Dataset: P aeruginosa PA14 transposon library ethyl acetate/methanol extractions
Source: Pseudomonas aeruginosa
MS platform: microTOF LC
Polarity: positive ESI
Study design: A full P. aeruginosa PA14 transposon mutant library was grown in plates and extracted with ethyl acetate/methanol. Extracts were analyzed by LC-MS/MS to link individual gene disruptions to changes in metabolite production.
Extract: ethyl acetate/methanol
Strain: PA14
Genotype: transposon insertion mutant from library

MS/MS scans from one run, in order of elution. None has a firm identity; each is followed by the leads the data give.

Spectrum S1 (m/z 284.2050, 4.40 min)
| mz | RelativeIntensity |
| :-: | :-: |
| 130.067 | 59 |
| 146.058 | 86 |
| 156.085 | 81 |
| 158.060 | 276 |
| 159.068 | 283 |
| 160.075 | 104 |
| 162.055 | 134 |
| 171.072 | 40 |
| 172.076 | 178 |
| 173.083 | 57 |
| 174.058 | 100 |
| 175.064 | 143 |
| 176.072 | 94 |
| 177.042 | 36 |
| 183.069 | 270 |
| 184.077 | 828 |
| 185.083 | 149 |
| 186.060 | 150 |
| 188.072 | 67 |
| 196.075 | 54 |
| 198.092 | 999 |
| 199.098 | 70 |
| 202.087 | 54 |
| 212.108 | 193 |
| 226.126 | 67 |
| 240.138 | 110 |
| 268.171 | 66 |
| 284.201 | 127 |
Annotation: Likely calcium adduct ion: CaC15H32O2+. A better scan would help confirm this.

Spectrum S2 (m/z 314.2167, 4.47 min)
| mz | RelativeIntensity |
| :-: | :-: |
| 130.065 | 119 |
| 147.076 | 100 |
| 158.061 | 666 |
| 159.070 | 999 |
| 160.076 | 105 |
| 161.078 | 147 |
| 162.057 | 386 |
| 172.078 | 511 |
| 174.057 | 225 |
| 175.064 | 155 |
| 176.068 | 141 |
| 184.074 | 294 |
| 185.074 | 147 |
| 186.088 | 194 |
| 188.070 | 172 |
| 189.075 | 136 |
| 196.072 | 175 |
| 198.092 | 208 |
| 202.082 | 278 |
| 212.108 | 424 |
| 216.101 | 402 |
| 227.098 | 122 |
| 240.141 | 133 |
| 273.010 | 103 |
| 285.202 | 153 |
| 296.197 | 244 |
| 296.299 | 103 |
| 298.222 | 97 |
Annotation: C20H28NO2+; most likely C20H27NO2 as [M+H]+. No structure assigned.

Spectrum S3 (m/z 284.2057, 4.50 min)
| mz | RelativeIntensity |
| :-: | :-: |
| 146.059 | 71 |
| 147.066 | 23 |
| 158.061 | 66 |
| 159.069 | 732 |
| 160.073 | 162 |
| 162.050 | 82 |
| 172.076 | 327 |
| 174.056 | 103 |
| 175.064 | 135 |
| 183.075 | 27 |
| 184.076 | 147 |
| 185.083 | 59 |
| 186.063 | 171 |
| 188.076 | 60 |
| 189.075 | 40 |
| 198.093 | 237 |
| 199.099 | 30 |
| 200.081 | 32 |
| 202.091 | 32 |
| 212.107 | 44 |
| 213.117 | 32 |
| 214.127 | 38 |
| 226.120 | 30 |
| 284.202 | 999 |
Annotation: C19H26NO+; most likely C19H25NO as [M+H]+. No structure assigned.
Fragment ions: 146.059 C9H8NO+ loss of C10H18 | 158.061 C10H8NO+ loss of C9H18 | 172.076 C11H10NO+ loss of C8H16 | 184.076 C12H10NO+ loss of C7H16 | 198.093 C13H12NO+ loss of C6H14 | 212.107 C14H14NO+ loss of C5H12 | 226.120 C15H16NO+ loss of C4H10 | 284.202 C19H26NO+ (precursor)

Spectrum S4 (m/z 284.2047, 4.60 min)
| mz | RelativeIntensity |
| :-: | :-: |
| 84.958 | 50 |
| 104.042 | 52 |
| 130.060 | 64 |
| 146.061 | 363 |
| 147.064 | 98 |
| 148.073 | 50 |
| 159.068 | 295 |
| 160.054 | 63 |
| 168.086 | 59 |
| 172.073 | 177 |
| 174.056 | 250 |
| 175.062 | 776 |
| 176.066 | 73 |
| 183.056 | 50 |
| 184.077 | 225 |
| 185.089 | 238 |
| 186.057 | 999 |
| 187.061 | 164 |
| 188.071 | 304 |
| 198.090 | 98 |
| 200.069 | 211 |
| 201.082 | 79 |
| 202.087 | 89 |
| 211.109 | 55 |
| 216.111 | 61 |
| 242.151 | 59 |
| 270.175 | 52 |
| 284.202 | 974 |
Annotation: Likely calcium adduct ion: CaC13H30N3O+.

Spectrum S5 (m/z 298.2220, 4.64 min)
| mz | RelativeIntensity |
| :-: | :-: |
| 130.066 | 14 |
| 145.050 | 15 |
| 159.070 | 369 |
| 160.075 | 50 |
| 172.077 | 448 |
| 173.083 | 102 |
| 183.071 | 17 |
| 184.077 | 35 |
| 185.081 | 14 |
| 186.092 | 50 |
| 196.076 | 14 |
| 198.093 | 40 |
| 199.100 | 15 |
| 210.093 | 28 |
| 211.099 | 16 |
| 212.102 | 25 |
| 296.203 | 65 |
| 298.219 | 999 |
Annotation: Tentatively CCCCCCCCC=CCc1cc(=O)c2ccccc2[nH]1 or a related isomer (C20H27NO, [M+H]+).

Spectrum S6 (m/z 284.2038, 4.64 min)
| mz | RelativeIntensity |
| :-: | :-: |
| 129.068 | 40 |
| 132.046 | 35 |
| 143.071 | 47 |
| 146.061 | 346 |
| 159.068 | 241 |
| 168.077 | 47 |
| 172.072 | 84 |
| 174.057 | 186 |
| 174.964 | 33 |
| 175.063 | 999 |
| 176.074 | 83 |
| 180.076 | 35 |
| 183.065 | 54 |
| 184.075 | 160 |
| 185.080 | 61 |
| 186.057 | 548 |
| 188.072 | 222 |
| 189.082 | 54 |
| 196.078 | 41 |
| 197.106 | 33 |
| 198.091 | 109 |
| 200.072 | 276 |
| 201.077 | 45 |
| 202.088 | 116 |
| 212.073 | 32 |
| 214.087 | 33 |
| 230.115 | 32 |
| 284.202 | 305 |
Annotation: Likely calcium adduct ion: CaC13H30N3O+.

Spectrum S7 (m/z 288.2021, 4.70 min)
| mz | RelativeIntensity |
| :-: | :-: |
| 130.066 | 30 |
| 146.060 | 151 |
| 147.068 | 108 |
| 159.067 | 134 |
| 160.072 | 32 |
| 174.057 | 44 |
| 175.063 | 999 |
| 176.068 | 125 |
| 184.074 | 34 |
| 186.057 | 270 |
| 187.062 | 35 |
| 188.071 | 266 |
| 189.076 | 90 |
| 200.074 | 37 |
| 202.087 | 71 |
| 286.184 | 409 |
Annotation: Likely calcium adduct ion: CaC17H30N+.

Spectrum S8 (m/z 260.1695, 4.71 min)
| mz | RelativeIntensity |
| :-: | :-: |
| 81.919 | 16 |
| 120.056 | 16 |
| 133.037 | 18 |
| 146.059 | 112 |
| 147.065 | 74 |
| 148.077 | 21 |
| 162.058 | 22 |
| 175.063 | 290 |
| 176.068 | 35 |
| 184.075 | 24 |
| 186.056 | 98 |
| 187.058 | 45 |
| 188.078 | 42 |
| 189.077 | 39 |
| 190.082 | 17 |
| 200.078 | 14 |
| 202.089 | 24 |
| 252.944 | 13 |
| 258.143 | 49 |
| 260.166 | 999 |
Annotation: Likely calcium adduct ion: CaC15H26N+. A better scan would help confirm this.

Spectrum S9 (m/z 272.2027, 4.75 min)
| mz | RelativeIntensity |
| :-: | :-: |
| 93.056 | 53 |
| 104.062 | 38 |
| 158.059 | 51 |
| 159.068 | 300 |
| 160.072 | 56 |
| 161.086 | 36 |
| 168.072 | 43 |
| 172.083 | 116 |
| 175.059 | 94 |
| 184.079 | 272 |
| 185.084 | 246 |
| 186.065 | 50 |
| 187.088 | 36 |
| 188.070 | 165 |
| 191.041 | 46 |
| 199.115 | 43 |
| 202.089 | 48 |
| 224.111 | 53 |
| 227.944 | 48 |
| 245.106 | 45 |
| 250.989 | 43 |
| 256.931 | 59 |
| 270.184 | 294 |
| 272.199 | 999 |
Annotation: Best ion formula, uncertain: C18H26NO+. A better scan would help confirm this.

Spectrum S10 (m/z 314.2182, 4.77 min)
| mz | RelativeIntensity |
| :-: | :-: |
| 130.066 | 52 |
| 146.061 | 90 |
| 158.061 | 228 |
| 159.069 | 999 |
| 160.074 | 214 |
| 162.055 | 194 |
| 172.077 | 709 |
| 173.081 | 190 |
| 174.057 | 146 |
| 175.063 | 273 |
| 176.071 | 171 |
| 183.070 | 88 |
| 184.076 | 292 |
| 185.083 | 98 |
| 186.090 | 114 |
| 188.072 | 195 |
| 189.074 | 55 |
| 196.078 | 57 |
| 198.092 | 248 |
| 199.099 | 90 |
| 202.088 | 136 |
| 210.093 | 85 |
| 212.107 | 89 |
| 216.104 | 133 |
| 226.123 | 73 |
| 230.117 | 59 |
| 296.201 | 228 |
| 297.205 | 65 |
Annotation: Likely calcium adduct ion: CaC17H33NNa+.

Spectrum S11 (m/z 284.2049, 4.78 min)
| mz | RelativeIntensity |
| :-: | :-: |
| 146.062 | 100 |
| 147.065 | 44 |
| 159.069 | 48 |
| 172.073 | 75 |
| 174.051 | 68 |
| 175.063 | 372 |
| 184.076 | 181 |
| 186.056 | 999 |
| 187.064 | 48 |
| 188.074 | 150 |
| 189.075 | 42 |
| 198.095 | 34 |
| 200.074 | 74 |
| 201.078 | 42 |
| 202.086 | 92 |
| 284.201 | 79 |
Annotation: Likely calcium adduct ion: CaC13H30N3O+.

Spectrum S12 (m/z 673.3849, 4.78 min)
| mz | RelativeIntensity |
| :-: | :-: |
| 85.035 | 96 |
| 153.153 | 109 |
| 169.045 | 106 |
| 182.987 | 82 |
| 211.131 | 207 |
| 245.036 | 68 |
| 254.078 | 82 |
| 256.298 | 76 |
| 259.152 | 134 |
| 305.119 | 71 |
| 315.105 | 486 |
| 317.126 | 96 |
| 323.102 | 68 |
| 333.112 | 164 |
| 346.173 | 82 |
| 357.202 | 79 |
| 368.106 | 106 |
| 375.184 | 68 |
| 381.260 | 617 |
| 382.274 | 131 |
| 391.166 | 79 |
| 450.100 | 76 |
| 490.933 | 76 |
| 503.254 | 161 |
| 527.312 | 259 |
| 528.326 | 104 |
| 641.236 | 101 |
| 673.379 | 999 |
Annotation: Best ion formula, uncertain: C32H58NaO13+. A better scan would help confirm this.
Candidates for C32H58O13 [M+Na]+, with the chance of each: Rha-Rha-C10-C10, CCCCCCCC(CC(=O)O)OC(=O)CC(CCCCCCC)OC1OC(C)C(O)C(O)C1OC1OC(C)C(O)C(O)C1O (28%) | CCCCCCCC(CC(=O)O)OC(=O)CC(CCCCCCC)OC1OC(C)C(O)C(OC2OC(C)C(O)C(O)C2O)C1O (6%) | CCCCCC(C)C(CC(=O)O)OC(=O)CC(OC1OC(C)C(O)C(O)C1OC1OC(C)C(O)C(O)C1O)C(C)CCCCC (4%) | not listed (62%)
Fragment ions: 169.045 C6H10NaO4+ | 317.126 C14H21O8+ | 375.184 C14H31O11+ | 503.254 C24H39O11+ loss of C8H19NaO2 | 527.312 C24H47O12+ loss of C8H11NaO | 673.379 C32H58NaO13+ (precursor)

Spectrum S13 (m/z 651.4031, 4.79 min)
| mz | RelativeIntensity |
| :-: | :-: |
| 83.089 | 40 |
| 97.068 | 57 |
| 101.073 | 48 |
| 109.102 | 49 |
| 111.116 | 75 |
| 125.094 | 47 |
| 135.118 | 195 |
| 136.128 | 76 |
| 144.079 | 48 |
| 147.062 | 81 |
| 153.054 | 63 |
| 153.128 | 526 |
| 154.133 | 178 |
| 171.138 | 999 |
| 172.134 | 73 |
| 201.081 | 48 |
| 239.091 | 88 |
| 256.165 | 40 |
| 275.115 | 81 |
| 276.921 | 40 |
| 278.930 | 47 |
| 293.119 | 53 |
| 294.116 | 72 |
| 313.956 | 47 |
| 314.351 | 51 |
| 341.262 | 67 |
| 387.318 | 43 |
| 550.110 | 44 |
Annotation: Best ion formula, uncertain: C32H59O13+. A better scan would help confirm this.
Candidates for C32H58O13 [M+H]+, with the chance of each: CCCCCCCC(CC(=O)O)OC(=O)CC(CCCCCCC)OC1OC(C)C(O)C(OC2OC(C)C(O)C(O)C2O)C1O (31%) | Rha-Rha-C10-C10, CCCCCCCC(CC(=O)O)OC(=O)CC(CCCCCCC)OC1OC(C)C(O)C(O)C1OC1OC(C)C(O)C(O)C1O (24%) | CCCCCCCC(CC(=O)O)OC(=O)CC(CCCCCCC)OC1(OC2OC(C)C(O)C(O)C2O)COC(C)C(O)C1O (3%) | not listed (42%)
Fragment ions: 109.102 C8H13+ | 111.116 C8H15+ | 125.094 C8H13O+ | 135.118 C10H15+ | 153.054 C8H9O3+ | 153.128 C10H17O+ | 171.138 C10H19O2+ | 239.091 C12H15O5+ | 275.115 C12H19O7+ | 293.119 C19H17O3+

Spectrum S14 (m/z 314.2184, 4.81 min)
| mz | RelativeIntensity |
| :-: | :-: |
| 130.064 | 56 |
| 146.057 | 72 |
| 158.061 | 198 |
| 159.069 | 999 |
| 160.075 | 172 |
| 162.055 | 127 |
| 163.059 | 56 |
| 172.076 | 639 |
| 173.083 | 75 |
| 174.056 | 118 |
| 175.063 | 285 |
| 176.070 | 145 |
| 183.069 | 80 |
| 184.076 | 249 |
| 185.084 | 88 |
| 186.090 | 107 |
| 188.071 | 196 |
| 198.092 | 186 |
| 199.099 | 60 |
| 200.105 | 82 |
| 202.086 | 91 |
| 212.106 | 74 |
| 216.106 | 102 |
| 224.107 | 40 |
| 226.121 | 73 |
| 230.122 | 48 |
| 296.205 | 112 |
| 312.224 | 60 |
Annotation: Likely calcium adduct ion: CaC17H33NNa+.

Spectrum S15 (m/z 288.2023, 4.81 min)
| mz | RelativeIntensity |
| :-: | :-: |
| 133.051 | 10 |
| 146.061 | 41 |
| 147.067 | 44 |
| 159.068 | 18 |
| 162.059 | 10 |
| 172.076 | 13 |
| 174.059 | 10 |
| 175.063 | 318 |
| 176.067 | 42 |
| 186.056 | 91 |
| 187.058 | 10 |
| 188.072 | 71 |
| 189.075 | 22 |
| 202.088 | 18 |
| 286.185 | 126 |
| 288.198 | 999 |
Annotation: Likely calcium adduct ion: CaC17H30N+.

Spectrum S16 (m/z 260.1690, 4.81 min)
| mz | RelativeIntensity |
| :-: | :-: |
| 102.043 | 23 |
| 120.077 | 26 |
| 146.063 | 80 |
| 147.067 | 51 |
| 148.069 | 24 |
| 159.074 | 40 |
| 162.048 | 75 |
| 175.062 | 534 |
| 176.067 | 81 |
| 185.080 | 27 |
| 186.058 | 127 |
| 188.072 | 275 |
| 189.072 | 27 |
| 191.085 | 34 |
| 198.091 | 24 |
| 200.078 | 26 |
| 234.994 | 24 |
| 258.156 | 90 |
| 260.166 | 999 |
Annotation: Likely calcium adduct ion: CaC15H26N+. A better scan would help confirm this.

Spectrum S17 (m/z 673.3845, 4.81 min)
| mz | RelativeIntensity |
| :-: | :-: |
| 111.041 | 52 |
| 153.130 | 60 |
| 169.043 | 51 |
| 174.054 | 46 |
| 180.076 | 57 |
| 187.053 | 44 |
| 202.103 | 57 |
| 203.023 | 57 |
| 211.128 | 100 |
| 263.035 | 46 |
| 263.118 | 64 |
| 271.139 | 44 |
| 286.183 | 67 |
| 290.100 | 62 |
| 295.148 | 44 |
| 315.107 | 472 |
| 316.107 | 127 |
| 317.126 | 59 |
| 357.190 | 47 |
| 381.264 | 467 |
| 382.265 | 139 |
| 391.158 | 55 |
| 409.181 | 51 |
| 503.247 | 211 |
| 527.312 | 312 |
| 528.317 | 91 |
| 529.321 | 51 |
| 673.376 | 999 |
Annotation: Tentatively Rha-Rha-C10-C10, CCCCCCCC(CC(=O)O)OC(=O)CC(CCCCCCC)OC1OC(C)C(O)C(O)C1OC1OC(C)C(O)C(O)C1O or a related isomer (C32H58O13, [M+Na]+). Likely class: Fatty Acyls.
Candidates for C32H58O13 [M+Na]+, with the chance of each: Rha-Rha-C10-C10, CCCCCCCC(CC(=O)O)OC(=O)CC(CCCCCCC)OC1OC(C)C(O)C(O)C1OC1OC(C)C(O)C(O)C1O (62%) | CCCCCCCC(CC(=O)O)OC(=O)CC(CCCCCCC)OC1OC(C)C(O)C(OC2OC(C)C(O)C(O)C2O)C1O (6%) | CCCCCCCC(CC(=O)O)OC(=O)CC(CCCCCCC)OC1(OC2OC(C)C(O)C(O)C2O)COC(C)C(O)C1O (5%) | CCCCCC(C)C(CC(=O)O)OC(=O)CC(OC1OC(C)C(O)C(O)C1OC1OC(C)C(O)C(O)C1O)C(C)CCCCC (4%) | not listed (23%)
Fragment ions: 111.041 C4H8NaO2+ | 211.128 C10H20NaO3+ | 271.139 C10H23O8+ | 317.126 C14H21O8+ | 409.181 C19H30NaO8+ | 527.312 C24H47O12+ loss of C8H11NaO | 673.376 C32H58NaO13+ (precursor)

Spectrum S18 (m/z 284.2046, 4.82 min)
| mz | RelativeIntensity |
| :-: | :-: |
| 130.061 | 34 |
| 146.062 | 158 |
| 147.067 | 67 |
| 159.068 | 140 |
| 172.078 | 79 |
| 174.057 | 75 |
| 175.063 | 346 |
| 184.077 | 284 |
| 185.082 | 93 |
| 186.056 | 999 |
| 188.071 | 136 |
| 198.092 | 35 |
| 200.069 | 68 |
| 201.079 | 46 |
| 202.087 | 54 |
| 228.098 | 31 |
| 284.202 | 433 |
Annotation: Best ion formula, uncertain: C19H26NO+. A better scan would help confirm this. Much of the strong signal is not assigned to this ion.

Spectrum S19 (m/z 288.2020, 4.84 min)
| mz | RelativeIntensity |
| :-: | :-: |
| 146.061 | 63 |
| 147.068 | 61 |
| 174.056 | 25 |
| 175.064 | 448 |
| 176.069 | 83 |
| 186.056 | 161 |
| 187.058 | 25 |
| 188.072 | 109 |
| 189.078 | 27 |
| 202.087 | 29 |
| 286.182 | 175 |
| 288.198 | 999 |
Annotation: Likely calcium adduct ion: CaC17H30N+.
